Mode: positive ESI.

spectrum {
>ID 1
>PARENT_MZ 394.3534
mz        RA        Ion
50.0567   80
80.9486   999
82.9456   212
89.0604   805
97.0066   262
107.0710  255       C4H11O3+
133.0864  408
164.9208  143
195.1232  792       C8H19O5+
224.1749  96
289.9319  89
301.9290  97
}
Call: Ion C21H48NO5+, likely [M+NH4]+ of C21H44O5; structure open. Class: Organooxygen compounds. Eluted at 1.6 min. Energy setting: 27.5.
Structure candidates for C21H44O5 [M+NH4]+, most likely first: 23% 2-[2-[2-(2-tridecoxyethoxy)ethoxy]ethoxy]ethanol, CCCCCCCCCCCCCOCCOCCOCCOCCO; 4% CCCCCCCCCCCC(C)OCCOCCOCCOCCO (in silico); 73% none of these

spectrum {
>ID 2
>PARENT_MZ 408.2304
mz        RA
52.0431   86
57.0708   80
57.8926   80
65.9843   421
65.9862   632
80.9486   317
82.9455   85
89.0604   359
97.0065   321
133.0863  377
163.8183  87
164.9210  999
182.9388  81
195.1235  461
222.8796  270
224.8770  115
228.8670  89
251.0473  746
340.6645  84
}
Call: Fragments with one fitting formula: 133.0863 C6H13O3+, 89.0604 C4H9O2+. Possible markers: 133.0863 (polyethylene glycol unit), 89.0604 (polyethylene glycol unit). Formula: undetermined. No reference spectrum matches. The spectrum may be mixed. Eluted at 1.6 min. Energy setting: 27.5.

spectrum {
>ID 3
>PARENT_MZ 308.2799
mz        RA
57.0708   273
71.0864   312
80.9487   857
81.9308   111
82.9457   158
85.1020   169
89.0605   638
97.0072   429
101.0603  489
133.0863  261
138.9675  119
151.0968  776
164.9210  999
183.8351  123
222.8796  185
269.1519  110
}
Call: Ion C16H38NO4+, likely [M+NH4]+ of C16H34O4; structure open. Much of the strong signal is not assigned to this ion. The spectrum may be mixed. Eluted at 1.6 min. Energy setting: 27.5.

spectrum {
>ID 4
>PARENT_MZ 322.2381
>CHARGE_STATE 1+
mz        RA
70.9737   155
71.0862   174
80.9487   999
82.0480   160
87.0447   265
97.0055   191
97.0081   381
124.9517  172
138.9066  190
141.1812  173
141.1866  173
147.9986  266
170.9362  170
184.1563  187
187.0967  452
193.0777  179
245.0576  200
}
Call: Tentative composition C19H32NO3+. This scan alone may not settle the call. Much of the strong signal is not assigned to this ion. Eluted at 1.6 min. Energy setting: 27.5.

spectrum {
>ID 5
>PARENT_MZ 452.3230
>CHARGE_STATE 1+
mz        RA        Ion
57.0707   123       C4H9+
80.9487   208
83.0863   62        C6H11+
89.0604   845       C4H9O2+
97.0086   90
101.0968  96        C6H13O+
107.0709  221       C4H11O3+
133.0863  303       C6H13O3+
145.1227  762       C8H17O2+
149.0239  73        C8H5O3+
149.1178  102       C7H17O3+
155.0706  722       C8H11O3+
157.0864  146       C8H13O3+
163.1332  999       C8H19O3+
167.0338  57        C8H7O4+
173.0814  114       C8H13O4+
217.1075  211       C10H17O5+
239.1494  181       C10H23O6+
255.1599  219
261.1338  95
315.2190  60
317.1971  390
}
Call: Likely Bis[2-(2-butoxyethoxy)ethyl] hexandioate, CCCCOCCOCCOC(=O)CCCCC(=O)OCCOCCOCCCC (C22H42O8, [M+NH4]+). Eluted at 1.6 min. Energy setting: 27.5.
Structure candidates for C22H42O8 [M+NH4]+, most likely first: 71% Bis[2-(2-butoxyethoxy)ethyl] hexandioate, CCCCOCCOCCOC(=O)CCCCC(=O)OCCOCCOCCCC; 29% none of these

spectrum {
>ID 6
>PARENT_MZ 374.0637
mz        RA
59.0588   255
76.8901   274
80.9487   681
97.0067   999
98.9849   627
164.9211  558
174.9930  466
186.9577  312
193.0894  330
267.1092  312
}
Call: Likely inorganic or metal-containing ion. This scan alone may not settle the call. Eluted at 1.6 min. Energy setting: 27.5.

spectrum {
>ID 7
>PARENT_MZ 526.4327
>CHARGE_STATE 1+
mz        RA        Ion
80.9487   195
89.0605   999
97.0061   162
103.0396  93        C4H7O3+
133.0863  790
161.9493  95
164.9209  219
177.1127  162
222.8796  117
224.8767  143
426.4725  103
}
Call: Ion C27H60NO8+, likely [M+NH4]+ of C27H56O8; structure open. This scan alone may not settle the call. Eluted at 1.7 min. Energy setting: 27.5.
Structure candidates for C27H56O8 [M+NH4]+, most likely first: 32% CCCCCCCCCCCCCOCCOCCOCCOCCOCCOCCOCCO; 5% CC(C)CCCCCCCCCCOCCOCCOCCOCCOCCOCCOCCO; 63% none of these

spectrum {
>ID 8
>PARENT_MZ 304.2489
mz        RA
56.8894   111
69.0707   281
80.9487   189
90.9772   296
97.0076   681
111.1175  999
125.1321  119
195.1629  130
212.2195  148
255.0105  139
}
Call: Composition C16H34NO4+; not identified further. This scan alone may not settle the call. Eluted at 1.7 min. Energy setting: 27.5.

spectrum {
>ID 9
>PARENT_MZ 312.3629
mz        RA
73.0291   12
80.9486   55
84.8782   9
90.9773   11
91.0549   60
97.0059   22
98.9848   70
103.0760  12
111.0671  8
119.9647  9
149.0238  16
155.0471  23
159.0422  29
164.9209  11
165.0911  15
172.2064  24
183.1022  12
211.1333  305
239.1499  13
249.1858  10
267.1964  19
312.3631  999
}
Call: Fragments with one fitting formula: 172.2064 C11H26N+, 91.0549 C7H7+. Possible markers: 91.0549 (benzyl or tropylium). Formula: undetermined. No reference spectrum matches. The spectrum may be mixed. Eluted at 1.7 min. Energy setting: 27.5.

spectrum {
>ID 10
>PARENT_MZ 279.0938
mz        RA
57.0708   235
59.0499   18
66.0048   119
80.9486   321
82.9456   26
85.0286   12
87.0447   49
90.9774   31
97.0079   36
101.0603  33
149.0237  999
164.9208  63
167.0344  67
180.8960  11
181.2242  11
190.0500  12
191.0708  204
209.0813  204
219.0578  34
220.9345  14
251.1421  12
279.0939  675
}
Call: Tentative composition C18H16OP+. Much of the strong signal is not assigned to this ion. The spectrum may be mixed. Eluted at 1.7 min. Energy setting: 27.5.

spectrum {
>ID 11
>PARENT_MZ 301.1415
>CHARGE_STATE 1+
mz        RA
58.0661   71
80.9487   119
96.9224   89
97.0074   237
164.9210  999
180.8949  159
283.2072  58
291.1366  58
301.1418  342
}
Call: Composition C16H22NaO4+; not identified further. Another ion of the same compound would help confirm this. Much of the strong signal is not assigned to this ion. The spectrum may be mixed. Eluted at 1.7 min. Energy setting: 27.5.

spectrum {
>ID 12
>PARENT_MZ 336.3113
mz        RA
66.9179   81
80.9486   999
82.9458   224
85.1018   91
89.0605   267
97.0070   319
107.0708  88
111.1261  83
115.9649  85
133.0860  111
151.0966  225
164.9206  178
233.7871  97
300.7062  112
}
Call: Composition C18H42NO4+; not identified further. Much of the strong signal is not assigned to this ion. The spectrum may be mixed. Eluted at 1.7 min. Energy setting: 27.5.

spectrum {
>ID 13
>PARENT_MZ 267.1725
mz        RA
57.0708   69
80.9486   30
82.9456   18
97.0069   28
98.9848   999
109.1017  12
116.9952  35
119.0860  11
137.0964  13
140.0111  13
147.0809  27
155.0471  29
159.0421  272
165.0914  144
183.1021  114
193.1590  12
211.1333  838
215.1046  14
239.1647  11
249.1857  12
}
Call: Tentative composition C12H28O4P+. This spectrum alone may not be enough to confirm it. Much of the strong signal is not assigned to this ion. The spectrum may be mixed. Eluted at 1.7 min. Energy setting: 27.5.

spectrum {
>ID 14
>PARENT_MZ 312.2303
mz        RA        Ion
56.9075   15
57.0707   32
73.0292   25
80.9486   52
82.9458   28
87.9742   14
90.9775   14
97.0065   53
97.0094   18
98.9848   999       H4O4P+
108.0327  15
133.0863  22
155.0471  186       C4H12O4P+
159.0421  223
164.9210  19
172.2063  17
209.9332  15
211.1100  99        C8H20O4P+
211.1332  138
215.1049  65
249.1855  20
}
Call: Tentative composition C14H35NO4P+. The spectrum may be mixed. Eluted at 1.7 min. Energy setting: 27.5.
Structure candidates for C14H31O4P [M+NH4]+, most likely first: 11% dibutyl hexyl phosphate, CCCCCCOP(=O)(OCCCC)OCCCC; 4% butyl ethyl octyl phosphate, CCCCCCCCOP(=O)(OCC)OCCCC; 85% none of these

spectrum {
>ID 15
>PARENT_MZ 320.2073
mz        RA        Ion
65.9248   77
69.0706   98        C5H9+
71.0500   447       C4H7O+
80.9485   269
82.9690   90
89.0603   228       C4H9O2+
97.0077   304
111.1176  116       C8H15+
146.9215  88
215.1284  999       C11H19O4+
235.2566  89
262.7510  95
}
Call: Likely Tributyrin (C4:0), CCCC(=O)OCC(COC(=O)CCC)OC(=O)CCC (C15H26O6, [M+NH4]+). Eluted at 1.7 min. Energy setting: 27.5.
Structure candidates for C15H26O6 [M+NH4]+, most likely first: 76% Tributyrin (C4:0), CCCC(=O)OCC(COC(=O)CCC)OC(=O)CCC; 4% 2,3-bis(2-methylpropanoyloxy)propyl 2-methylpropanoate, CC(C)C(=O)OCC(COC(=O)C(C)C)OC(=O)C(C)C; 20% none of these

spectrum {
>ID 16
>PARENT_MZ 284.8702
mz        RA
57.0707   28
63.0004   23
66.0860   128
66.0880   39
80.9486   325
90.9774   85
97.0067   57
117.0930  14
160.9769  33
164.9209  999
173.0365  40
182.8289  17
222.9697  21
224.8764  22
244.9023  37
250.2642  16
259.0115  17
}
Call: Likely inorganic or metal-containing ion. The spectrum may be mixed. Eluted at 1.7 min. Energy setting: 27.5.

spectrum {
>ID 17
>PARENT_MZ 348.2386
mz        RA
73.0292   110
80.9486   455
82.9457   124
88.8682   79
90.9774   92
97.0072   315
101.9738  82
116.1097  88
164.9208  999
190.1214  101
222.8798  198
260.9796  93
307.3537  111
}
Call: Tentative composition C17H34NO6+. This spectrum alone may not be enough to confirm it. Much of the strong signal is not assigned to this ion. Eluted at 1.7 min. Energy setting: 27.5.

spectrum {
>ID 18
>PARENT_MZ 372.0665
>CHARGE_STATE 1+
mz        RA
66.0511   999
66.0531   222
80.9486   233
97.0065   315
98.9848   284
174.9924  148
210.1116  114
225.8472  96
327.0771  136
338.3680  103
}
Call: Likely inorganic or metal-containing ion. This scan alone may not settle the call. The spectrum may be mixed. Eluted at 1.8 min. Energy setting: 27.5.

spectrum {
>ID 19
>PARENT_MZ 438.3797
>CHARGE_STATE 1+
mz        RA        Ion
63.9759   71
65.8818   196
65.8837   769
75.9487   60
80.9485   213
85.1017   71        C6H13+
89.0604   818
97.0068   314
107.0710  87        C4H11O3+
133.0032  80
133.0863  999
141.8492  68
151.0968  101       C6H15O4+
164.9209  214
177.1127  178
195.1231  99        C8H19O5+
239.1493  495       C10H23O6+
322.8264  104
404.4800  78
413.7015  96
}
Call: Ion C23H52NO6+, likely [M+NH4]+ of C23H48O6; structure open. Eluted at 1.8 min. Energy setting: 27.5.
Structure candidates for C23H48O6 [M+NH4]+, most likely first: 14% 2-[2-[2-[2-(2-tridecoxyethoxy)ethoxy]ethoxy]ethoxy]ethanol, CCCCCCCCCCCCCOCCOCCOCCOCCOCCO; 8% CCCCCCCCCCCC(C)OCCOCCOCCOCCOCCO (in silico); 78% none of these

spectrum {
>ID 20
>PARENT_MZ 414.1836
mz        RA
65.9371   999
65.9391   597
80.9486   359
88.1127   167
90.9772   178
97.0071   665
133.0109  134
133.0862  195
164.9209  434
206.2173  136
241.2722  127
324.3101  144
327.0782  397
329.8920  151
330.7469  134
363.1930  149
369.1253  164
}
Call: Fragments with one fitting formula: 133.0862 C6H13O3+, 88.1127 C5H14N+. Possible markers: 133.0862 (polyethylene glycol unit). Formula: undetermined. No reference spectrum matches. Eluted at 1.8 min. Energy setting: 27.5.

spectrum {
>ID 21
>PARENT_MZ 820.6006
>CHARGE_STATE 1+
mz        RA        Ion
57.8900   43
87.0447   225       C4H7O2+
87.0812   54        C5H11O+
89.0604   999       C4H9O2+
97.0066   135
131.0708  46        C6H11O3+
133.0863  803       C6H13O3+
149.1175  124       C7H17O3+
154.1685  40
177.1125  183       C8H17O4+
245.9029  54
328.2823  54
448.8923  47
634.2673  48
}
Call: Tentative composition C40H86NO15+. Eluted at 1.8 min. Energy setting: 27.5.
Structure candidates for C40H82O15 [M+NH4]+, most likely first: 50% CCCCCCCCCCCCOCCOCCOCCOCCOCCOCCOCCOCCOCCOCCOCCOCCOCCOCCO; 50% none of these

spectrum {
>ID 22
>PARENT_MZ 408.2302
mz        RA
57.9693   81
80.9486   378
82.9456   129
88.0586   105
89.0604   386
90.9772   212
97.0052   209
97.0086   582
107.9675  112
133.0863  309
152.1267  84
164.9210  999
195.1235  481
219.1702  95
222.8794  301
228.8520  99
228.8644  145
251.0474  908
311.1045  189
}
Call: Fragments with one fitting formula: 133.0863 C6H13O3+, 89.0604 C4H9O2+. Possible markers: 133.0863 (polyethylene glycol unit), 89.0604 (polyethylene glycol unit). Formula: undetermined. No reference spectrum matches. The spectrum may be mixed. Eluted at 1.8 min. Energy setting: 27.5.

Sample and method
Source: Homo sapiens
Mass spectrometer: Thermo Q Exactive Orbitrap
Material: Adipocyte spheroids
Time: day 6
Treatment: adipogenic differentiation cocktail
Method: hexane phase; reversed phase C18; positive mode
Extract: hexane phase
Strain: TERT-hWA
Dataset: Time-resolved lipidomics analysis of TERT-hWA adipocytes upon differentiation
